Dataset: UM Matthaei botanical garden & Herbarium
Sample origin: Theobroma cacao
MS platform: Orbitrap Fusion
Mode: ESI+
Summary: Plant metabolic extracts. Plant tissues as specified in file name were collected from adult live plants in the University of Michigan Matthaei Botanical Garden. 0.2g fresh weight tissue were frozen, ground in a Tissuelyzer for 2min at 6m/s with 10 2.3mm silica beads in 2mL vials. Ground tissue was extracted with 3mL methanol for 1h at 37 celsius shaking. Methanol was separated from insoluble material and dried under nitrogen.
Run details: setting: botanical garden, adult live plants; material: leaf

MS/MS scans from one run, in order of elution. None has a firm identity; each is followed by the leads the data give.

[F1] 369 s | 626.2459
161.0597: 38 C10H9O2+; 163.0755: 5 C10H11O2+; 175.0753: 8 C11H11O2+; 208.1095: 45 C12H16O3+•; 343.1541: 100 C20H23O5+
Annotation: Best ion formula, uncertain: C29H40NO14+.

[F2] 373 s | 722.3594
83.0859: 6 C6H11+; 99.8828: 5; 133.1016: 9 C10H13+; 162.8170: 7; 225.1123: 17 C12H17O4+; 227.1276: 21 C12H19O4+; 266.8256: 6; 267.1581: 20; 283.1540: 16 C15H23O5+; 299.1486: 100 C15H23O6+; 301.1642: 79 C15H25O6+; 365.7875: 6; 446.7812: 7; 475.2699: 9; 491.2643: 15; 525.2713: 74
Annotation: Best ion formula, uncertain: C31H57NNaO16+. Another ion of the same compound would help confirm this.

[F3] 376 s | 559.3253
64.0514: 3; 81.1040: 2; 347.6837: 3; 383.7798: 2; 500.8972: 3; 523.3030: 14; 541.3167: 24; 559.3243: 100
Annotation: Best ion formula, uncertain: C30H48NaO8+.

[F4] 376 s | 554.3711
95.0859: 6 C7H11+; 104.1074: 14; 143.1071: 8 C8H15O2+; 161.1323: 7 C12H17+; 163.1484: 8 C12H19+; 167.1057: 6; 175.1479: 10 C13H19+; 185.1323: 8 C14H17+; 187.1486: 18 C14H19+; 199.1470: 6; 219.1736: 9; 231.1371: 7; 231.1751: 7 C16H23O+; 251.1642: 8 C15H23O3+; 266.1154: 9; 274.0819: 7; 304.0916: 9; 343.2255: 11; 351.2687: 9; 369.2791: 14; 391.2988: 27 C28H39O+; 409.3091: 68; 413.3043: 32 C27H41O3+; 419.2924: 8; 425.3071: 12; 427.3203: 35 C28H43O3+; 437.3064: 50 C29H41O3+; 443.3195: 11; 455.3151: 98 C29H43O4+ (loss of CH9NO4); 465.2992: 18 C30H41O4+ (loss of H11NO4); 472.9037: 7; 473.3263: 100 C29H45O5+ (loss of CH7NO3); 483.3112: 20 C30H43O5+ (loss of H9NO3); 491.3359: 10 C29H47O6+ (loss of CH5NO2); 501.3211: 19 C30H45O6+ (loss of 2 H2O + NH3); 513.1730: 11
Annotation: Best ion formula, uncertain: C30H52NO8+.

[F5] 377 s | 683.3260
62.0033: 1; 76.9011: 1; 82.0299: 1; 251.2393: 1; 455.1879: 18 C20H32NaO10+; 469.2046: 12 C21H34NaO10+; 521.2673: 1; 524.1760: 1; 648.8911: 1; 683.3244: 100 C32H52NaO14+ precursor
Annotation: Best ion formula, uncertain: C32H52NaO14+.
Possible structures for C32H52O14 [M+Na]+ (probability): CC1(C(=O)OC2OC(CO)C(O)C(O)C2O)CCCC2(C)C3CCC4CC3(CCC12)CC4(CO)OC1OC(CO)C(O)C(O)C1O (0.12); other (0.88)

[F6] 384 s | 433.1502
149.0592: 5 C9H9O2+; 154.0620: 6; 163.0390: 9 C9H7O3+; 177.0548: 8 C10H9O3+; 179.0697: 5 C10H11O3+; 181.0495: 15 C9H9O4+; 181.0858: 37 C10H13O3+; 209.0808: 100 C11H13O4+; 210.0886: 97 C11H14O4+•; 223.0600: 97 C11H11O5+; 336.6612: 9; 336.6970: 6; 398.7009: 4
Annotation: Likely formula C22H24O9 ([M+H]+, ion C22H25O9+). Class: Organooxygen compounds.
Possible structures for C22H24O9 [M+H]+ (probability): COc1cc(C(=O)C(C)Oc2c(OC)cc(C=CC(=O)O)cc2OC)cc(OC)c1O (in silico) (0.17); other (0.83)

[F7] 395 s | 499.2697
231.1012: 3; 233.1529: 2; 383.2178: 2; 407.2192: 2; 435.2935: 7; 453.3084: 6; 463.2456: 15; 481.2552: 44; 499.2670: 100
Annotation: Best ion formula, uncertain: C29H39O7+.

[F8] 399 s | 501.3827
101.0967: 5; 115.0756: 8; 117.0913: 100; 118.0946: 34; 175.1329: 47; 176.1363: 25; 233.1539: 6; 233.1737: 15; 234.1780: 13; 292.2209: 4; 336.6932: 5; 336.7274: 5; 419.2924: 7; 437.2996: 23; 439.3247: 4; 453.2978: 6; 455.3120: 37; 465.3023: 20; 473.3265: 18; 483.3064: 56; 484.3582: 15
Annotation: Best ion formula, uncertain: C24H54NO9+. What was isolated is the M+1 isotope of that ion.

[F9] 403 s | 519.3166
95.0859: 1 C7H11+; 106.9970: 1 C2H3O5+; 137.1321: 1 C10H17+; 145.1011: 1 C11H13+; 161.1328: 2 C12H17+; 163.1478: 2 C12H19+; 173.1324: 2 C13H17+; 175.1480: 3 C13H19+; 184.0731: 4 C9H12O4+•; 185.1324: 2 C14H17+; 187.1480: 19 C14H19+; 189.1636: 3 C14H21+; 201.1636: 7 C15H21+; 205.1587: 2 C14H21O+; 219.1394: 1; 226.9028: 1; 227.1797: 1 C17H23+; 247.1685: 2; 336.6505: 1; 336.6844: 2; 339.2655: 1; 391.2999: 3; 395.2950: 4; 409.3108: 5; 419.2927: 4; 427.3241: 2; 437.3055: 13; 447.2931: 25 C21H44NaO8+ (loss of C3H4O2); 455.3161: 20; 465.3021: 1; 473.3250: 4; 483.3106: 2; 519.3143: 100 C24H48NaO10+ precursor
Annotation: Likely formula C24H48O10 ([M+Na]+, ion C24H48NaO10+). Another ion of the same compound would help confirm this.

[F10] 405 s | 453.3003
59.0499: 4 C3H7O+; 95.0857: 1 C7H11+; 99.0445: 5 C5H7O2+; 107.0858: 2 C8H11+; 123.0807: 2 C8H11O+; 161.0960: 2 C11H13O+; 171.1169: 2 C13H15+; 175.1117: 2 C12H15O+; 177.1275: 2 C12H17O+; 185.1330: 2 C14H17+; 189.1272: 2 C13H17O+; 199.1478: 1 C15H19+; 201.1276: 3 C14H17O+; 213.1273: 2 C15H17O+; 215.1429: 2 C15H19O+; 227.1427: 3 C16H19O+; 231.1367: 2; 237.1647: 1 C18H21+; 239.1428: 1 C17H19O+; 241.1578: 3; 245.1541: 2 C16H21O2+; 253.1597: 2 C18H21O+; 255.1741: 3 C18H23O+; 267.1745: 7 C19H23O+; 281.1919: 2; 293.1903: 3 C21H25O+; 295.2045: 2; 337.2543: 3; 359.2386: 1; 377.2478: 4 C26H33O2+ (loss of C3H8O2); 393.2400: 1; 395.2587: 14 C26H35O3+ (loss of C3H6O); 417.2771: 2; 425.3047: 2 C28H41O3+ (loss of CO); 435.2881: 16; 453.2998: 100 C29H41O4+ precursor
Annotation: The ion is C29H41O4+.

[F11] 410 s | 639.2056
205.0472: 100 C9H10NaO4+; 430.1236: 21 C20H23NaO9+•; 639.2051: 24 C31H36NaO13+ precursor
Annotation: Best ion formula, uncertain: C31H36NaO13+.

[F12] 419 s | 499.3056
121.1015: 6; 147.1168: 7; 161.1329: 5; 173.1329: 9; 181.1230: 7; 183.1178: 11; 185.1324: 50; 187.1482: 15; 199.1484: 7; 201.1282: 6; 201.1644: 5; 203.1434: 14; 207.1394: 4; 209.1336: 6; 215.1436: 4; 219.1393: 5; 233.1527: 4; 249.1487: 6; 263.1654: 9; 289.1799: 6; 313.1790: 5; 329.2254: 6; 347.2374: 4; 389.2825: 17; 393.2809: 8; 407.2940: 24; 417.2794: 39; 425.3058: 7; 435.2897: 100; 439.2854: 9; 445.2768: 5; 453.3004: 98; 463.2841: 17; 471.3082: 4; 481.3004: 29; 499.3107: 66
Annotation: Mass differences fit 2 H2O to 463.2841, CH2O2 to 453.3004, CH2O2 + H2O to 435.2897. Low-mass fragments fit 173.1329 C13H17+, 161.1329 C12H17+, 147.1168 C11H15+, 121.1015 C9H13+. No confident formula. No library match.

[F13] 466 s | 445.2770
177.0883: 100 C7H9N6+; 193.1196: 4 C8H13N6+; 207.0989: 62 C8H11N6O+; 223.1301: 6 C9H15N6O+; 253.1407: 26; 283.1515: 5 C11H19N6O3+; 329.1930: 12 C13H25N6O4+
Annotation: Best ion formula, uncertain: C19H37N6O6+.
